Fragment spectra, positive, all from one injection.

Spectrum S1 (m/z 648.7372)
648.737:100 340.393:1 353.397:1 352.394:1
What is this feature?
[M+H]+ of C45H93N; a weak lead is N-docosyl-N-methyldocosan-1-amine, CCCCCCCCCCCCCCCCCCCCCCN(C)CCCCCCCCCCCCCCCCCCCCCC or something close to it. It comes off at 76.6 min.
Annotated peaks: 648.737: C45H94N+ precursor; 352.394: C24H50N+; 340.393: C23H50N+
Possible structures for C45H93N [M+H]+ (probability): 56% N-docosyl-N-methyldocosan-1-amine, CCCCCCCCCCCCCCCCCCCCCCN(C)CCCCCCCCCCCCCCCCCCCCCC; 44% not listed

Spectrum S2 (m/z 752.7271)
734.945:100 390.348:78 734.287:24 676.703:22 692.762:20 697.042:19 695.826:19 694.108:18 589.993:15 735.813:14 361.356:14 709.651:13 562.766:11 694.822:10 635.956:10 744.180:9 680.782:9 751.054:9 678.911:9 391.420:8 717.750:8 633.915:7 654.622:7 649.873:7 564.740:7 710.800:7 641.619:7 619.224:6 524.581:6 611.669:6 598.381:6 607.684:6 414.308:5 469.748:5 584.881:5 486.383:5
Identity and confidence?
Tentative composition C51H94NO2+. It comes off at 75.8 min.

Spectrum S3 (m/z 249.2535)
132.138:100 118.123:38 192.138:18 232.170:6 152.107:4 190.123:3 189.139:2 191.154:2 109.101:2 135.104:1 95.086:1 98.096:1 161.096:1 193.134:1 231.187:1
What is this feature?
Small ions: 132.138 C7H18NO+, 118.123 C6H16NO+. It comes off at 75.9 min.

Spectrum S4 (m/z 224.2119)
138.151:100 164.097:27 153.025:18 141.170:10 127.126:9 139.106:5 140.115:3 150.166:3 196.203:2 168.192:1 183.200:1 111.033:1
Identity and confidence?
Ion formula C13H26N3+; adduct and structure open. This scan alone may not settle the call. Some main peaks are unassigned, so the spectrum may be mixed. It comes off at 76.6 min.

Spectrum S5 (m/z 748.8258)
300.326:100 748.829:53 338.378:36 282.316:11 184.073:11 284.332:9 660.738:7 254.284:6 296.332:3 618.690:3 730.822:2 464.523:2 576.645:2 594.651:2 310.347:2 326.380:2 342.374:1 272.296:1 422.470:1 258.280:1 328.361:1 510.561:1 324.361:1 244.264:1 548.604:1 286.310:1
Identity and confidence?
Formula candidates: C51H106NO+, score 0.77. Assuming C51H106NO+: assigned ions: 660.738 C46H94N+, 338.378 C23H48N+, 300.326 C19H42NO+, 284.332 C19H42N+, 282.316 C19H40N+, 254.284 C17H36N+. It comes off at 76.2 min.

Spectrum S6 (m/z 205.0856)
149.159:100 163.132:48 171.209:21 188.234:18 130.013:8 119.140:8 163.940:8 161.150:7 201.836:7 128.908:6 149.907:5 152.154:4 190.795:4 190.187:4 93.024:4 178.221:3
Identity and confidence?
Tentative composition C12H13O3+. This scan alone may not settle the call. Some main peaks are unassigned, so the spectrum may be mixed. It comes off at 75.6 min.

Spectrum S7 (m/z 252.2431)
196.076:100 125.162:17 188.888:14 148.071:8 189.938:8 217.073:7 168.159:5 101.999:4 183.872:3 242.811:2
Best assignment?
Ion formula C15H30N3+; adduct and structure open. This scan alone may not settle the call. Some main peaks are unassigned, so the spectrum may be mixed. It comes off at 76.0 min.

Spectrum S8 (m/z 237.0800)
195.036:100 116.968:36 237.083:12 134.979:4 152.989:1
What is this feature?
Likely calcium adduct ion: CaC8H21O3S+. It comes off at 75.9 min.

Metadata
Source: Homo sapiens
Instrument: LTQ Orbitrap Velos
Preparation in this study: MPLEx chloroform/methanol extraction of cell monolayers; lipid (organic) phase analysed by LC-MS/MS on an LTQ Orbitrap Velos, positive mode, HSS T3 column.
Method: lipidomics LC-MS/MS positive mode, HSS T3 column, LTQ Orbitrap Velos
Material: primary human airway epithelial cells
Time: 48 h
Treatment: icMERS-CoV infection
Data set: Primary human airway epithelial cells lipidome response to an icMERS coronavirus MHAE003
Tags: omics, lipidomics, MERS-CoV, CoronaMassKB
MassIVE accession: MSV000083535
